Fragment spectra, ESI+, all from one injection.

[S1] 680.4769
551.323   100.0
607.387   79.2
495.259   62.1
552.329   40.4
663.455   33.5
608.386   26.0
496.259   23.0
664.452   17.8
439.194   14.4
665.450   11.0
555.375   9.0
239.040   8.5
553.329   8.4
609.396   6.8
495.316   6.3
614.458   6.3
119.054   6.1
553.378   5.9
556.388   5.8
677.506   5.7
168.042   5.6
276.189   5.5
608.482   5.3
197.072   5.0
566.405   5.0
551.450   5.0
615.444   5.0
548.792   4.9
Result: Best ion formula, uncertain: C42H67NO4P+. RT 386 s.

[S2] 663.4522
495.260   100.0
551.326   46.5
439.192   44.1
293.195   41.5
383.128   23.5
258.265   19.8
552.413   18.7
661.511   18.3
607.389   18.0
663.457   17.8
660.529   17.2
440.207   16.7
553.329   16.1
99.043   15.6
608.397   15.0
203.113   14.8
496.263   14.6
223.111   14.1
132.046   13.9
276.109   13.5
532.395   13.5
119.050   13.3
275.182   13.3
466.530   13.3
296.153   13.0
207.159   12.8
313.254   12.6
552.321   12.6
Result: Best ion formula, uncertain: C42H64O4P+. A better scan would help confirm this. Much of the strong signal is not assigned to this ion. RT 398 s.

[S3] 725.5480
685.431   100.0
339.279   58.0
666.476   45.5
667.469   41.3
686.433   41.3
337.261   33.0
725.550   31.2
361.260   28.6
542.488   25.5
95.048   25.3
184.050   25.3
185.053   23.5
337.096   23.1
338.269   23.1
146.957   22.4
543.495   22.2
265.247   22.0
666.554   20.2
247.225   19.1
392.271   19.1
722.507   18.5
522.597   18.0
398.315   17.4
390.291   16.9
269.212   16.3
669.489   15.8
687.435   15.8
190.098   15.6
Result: Losses from the precursor: C4H8 to 669.489, C3H9N to 666.476. RT 403 s.

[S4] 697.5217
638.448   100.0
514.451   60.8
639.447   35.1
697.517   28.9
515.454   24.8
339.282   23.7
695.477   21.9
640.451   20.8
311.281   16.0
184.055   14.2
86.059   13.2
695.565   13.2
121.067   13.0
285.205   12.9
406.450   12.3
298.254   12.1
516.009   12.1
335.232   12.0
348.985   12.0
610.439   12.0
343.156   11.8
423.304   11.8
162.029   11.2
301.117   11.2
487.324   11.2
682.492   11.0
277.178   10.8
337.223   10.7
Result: Losses from the precursor: C3H9N to 638.448. Fragments with one fitting formula: 86.059 C4H8NO+. RT 418 s.

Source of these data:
Mass spectrometer: maXis
Study design: Cross-sectional and some longitudinal sputum samples from adult patients were profiled by untargeted LC-MS/MS to relate sputum metabolome to disease severity and microbiome. Samples were extracted with ethyl acetate/methanol and with ethanol.
Method: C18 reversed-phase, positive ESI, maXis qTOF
Run type: blank
Title: Cross Sectional CF Sputum Samples
